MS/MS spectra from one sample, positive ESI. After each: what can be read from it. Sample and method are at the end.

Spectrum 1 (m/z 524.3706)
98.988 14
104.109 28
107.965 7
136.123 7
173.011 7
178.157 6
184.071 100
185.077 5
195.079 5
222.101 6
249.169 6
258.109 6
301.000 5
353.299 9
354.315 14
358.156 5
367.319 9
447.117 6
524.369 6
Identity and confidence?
Composition C26H55NO7P+; not identified further. Retention 396 s.

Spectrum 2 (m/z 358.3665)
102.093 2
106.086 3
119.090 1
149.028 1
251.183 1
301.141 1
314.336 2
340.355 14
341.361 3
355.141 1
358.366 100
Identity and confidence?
Mass differences fit H2O to 340.355. Low-mass fragments fit 106.086 C4H12NO2+. Retention 399 s.

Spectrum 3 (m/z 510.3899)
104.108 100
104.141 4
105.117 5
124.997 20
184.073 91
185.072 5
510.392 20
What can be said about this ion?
C26H57NO6P+; most likely C26H56NO6P as [M+H]+. No structure assigned. This scan alone may not settle the call. Confidence 0.87. Retention 405 s.
Fragment ions: 510.392 precursor; 184.073 C5H15NO4P+; 104.108 C5H14NO+

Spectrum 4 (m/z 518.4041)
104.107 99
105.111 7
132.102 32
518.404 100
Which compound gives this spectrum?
Tentatively LDGCC 18:0, CCCCCCCCCCCCCCCCCC(=O)OCC(O)COC(OCC[N+](C)(C)C)C(=O)[O-] or a related isomer (C28H55NO7, [M+H]+). Confidence 0.63. Retention 407 s.
Fragment ions: 518.404 precursor; 132.102 C6H14NO2+; 104.107 C5H14NO+
Possible structures for C28H55NO7 [M+H]+ (probability): LDGCC 18:0, CCCCCCCCCCCCCCCCCC(=O)OCC(O)COC(OCC[N+](C)(C)C)C(=O)[O-]: 63%; none of these: 37%

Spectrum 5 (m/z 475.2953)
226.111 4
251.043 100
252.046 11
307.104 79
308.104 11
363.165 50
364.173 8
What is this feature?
Tentative composition C28H44O4P+. This scan alone may not settle the call. Some main peaks are unassigned, so the spectrum may be mixed. Retention 428 s.

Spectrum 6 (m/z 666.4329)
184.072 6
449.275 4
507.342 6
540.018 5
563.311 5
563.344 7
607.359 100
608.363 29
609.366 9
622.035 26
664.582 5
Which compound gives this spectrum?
Tentatively CCC=CCC=CCC=CCC=CCC=CCC=CCC=CCCCCCC(=O)OCC(O)COC(OCC[N+](C)(C)C)C(=O)[O-] or a related isomer (C38H61NO7, [M+Na]+). Another ion of the same compound would help confirm this. Confidence 0.67. Retention 428 s.
Fragment ions: 607.359 C35H52NaO7+ loss of C3H9N

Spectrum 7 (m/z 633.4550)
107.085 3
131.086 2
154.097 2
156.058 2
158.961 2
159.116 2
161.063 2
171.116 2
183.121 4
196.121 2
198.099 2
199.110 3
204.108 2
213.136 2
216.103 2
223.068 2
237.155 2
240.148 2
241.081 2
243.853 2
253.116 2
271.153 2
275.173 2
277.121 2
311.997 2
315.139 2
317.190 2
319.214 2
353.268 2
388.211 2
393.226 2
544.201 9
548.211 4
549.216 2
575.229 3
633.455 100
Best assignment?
Low-mass fragments fit 171.116 C13H15+, 154.097 C7H12N3O+, 107.085 C8H11+. Retention 442 s.

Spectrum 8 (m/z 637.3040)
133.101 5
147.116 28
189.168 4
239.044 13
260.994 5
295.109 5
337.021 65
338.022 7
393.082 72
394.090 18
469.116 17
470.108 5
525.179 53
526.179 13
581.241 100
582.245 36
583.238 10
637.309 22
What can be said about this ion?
Tentative composition C33H51O8P2+. Retention 452 s.

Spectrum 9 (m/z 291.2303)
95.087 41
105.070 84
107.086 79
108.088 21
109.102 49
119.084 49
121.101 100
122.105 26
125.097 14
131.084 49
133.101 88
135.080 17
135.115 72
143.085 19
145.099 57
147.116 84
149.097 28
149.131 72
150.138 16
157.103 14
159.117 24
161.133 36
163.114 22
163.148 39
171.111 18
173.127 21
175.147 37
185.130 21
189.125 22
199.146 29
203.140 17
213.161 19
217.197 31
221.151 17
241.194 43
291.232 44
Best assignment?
Low-mass fragments fit 163.148 C12H19+, 159.117 C12H15+, 147.116 C11H15+, 135.080 C9H11O+, 133.101 C10H13+, 121.101 C9H13+, 107.086 C8H11+. Retention 457 s.

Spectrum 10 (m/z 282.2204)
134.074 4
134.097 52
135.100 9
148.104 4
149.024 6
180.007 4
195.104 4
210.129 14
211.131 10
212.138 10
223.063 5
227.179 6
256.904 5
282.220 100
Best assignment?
Tentative composition C20H28N+. This scan alone may not settle the call. Confidence 0.61. Retention 457 s.
Fragment ions: 282.220 precursor; 227.179 C17H23+ loss of C3H5N; 134.097 C9H12N+
Possible structures for C20H27N [M+H]+ (probability): N-phenyl-4-(2,4,4-trimethylpentan-2-yl)aniline, CC(C)(C)CC(C)(C)c1ccc(Nc2ccccc2)cc1: 14%; none of these: 86%

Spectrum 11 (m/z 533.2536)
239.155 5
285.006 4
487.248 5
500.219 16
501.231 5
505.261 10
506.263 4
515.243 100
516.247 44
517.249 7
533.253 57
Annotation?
Tentative composition C33H33N4O3+. Confidence 0.60. Retention 462 s.
Fragment ions: 533.253 precursor; 515.243 C33H31N4O2+ loss of H2O; 505.261 C32H33N4O2+ loss of CO; 487.248 C32H31N4O+ loss of CH2O2; 239.155 C16H19N2+

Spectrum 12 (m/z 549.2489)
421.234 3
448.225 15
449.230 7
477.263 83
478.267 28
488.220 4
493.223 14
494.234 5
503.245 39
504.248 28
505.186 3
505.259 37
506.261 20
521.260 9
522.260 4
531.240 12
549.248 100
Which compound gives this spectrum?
C33H33N4O4+; most likely C33H32N4O4 as [M+H]+. No structure assigned. Confidence 0.79. Retention 465 s.
Fragment ions: 549.248 precursor; 531.240 C33H31N4O3+ loss of H2O; 505.259 C32H33N4O2+ loss of CO2; 505.186 C30H25N4O4+ loss of C3H8; 503.245 C32H31N4O2+ loss of CH2O2; 494.234 C32H32NO4+ loss of CHN3; 493.223 C30H29N4O3+ loss of C3H4O; 477.263 C31H33N4O+ loss of C2O3
Possible structures for C33H32N4O4 [M+H]+ (probability): C=Cc1c(C)c2cc3nc4c5c6nc(cc7[nH]c(cc1[nH]2)c(C)c7CC)C(C)=C6C(=O)OC5(O)C(=O)CCC4C3C: 10%; C=CC1=C(C)c2cc3[nH]c(c4c5[nH]c(cc6nc(cc1n2)C(C)=C6CC)c(C)c5C(=O)OC4=O)C(CCC=O)C3C (in silico): 9%; none of these: 81%

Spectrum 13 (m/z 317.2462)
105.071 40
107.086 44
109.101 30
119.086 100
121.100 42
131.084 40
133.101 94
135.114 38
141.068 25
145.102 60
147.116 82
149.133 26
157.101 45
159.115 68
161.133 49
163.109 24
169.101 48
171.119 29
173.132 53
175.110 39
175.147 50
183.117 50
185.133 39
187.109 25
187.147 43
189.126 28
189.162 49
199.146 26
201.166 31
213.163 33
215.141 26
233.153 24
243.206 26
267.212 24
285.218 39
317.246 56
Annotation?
Tentative composition C21H33O2+. This scan alone may not settle the call. Confidence 0.70. Retention 468 s.
Fragment ions: 317.246 precursor; 233.153 C15H21O2+ loss of C6H12; 213.163 C16H21+; 185.133 C14H17+; 175.147 C13H19+; 169.101 C13H13+; 161.133 C12H17+; 157.101 C12H13+; 149.133 C11H17+; 147.116 C11H15+; 145.102 C11H13+; 133.101 C10H13+; 121.100 C9H13+; 119.086 C9H11+; 109.101 C8H13+; 107.086 C8H11+; 105.071 C8H9+

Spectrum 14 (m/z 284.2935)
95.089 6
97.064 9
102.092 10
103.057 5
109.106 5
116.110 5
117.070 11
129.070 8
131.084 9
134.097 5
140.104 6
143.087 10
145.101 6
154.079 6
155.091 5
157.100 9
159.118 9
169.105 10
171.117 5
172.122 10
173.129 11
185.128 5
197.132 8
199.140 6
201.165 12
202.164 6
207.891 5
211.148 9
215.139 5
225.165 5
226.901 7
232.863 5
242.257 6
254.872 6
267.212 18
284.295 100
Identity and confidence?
Low-mass fragments fit 102.092 C5H12NO+. Retention 469 s.

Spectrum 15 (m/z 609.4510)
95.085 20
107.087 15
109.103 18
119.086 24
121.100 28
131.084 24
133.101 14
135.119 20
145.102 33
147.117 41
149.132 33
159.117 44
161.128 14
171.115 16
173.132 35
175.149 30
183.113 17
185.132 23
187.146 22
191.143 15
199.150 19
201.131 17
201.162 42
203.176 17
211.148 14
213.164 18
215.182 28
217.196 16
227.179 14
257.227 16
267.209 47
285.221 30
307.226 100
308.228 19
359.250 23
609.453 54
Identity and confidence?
Tentative composition C39H61O5+. Retention 472 s.
Fragment ions: 609.453 precursor; 307.226 C19H31O3+; 285.221 C20H29O+; 257.227 C19H29+; 227.179 C17H23+; 217.196 C16H25+; 213.164 C16H21+; 211.148 C16H19+; 191.143 C13H19O+; 185.132 C14H17+; 175.149 C13H19+; 173.132 C13H17+; 159.117 C12H15+; 149.132 C11H17+; 147.117 C11H15+; 145.102 C11H13+; 133.101 C10H13+; 119.086 C9H11+; 95.085 C7H11+

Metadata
Organism listed for the study: Coral
MS platform: Q Exactive
Project: Coral Organelles
Keywords: Coral, non-targted metabolomics
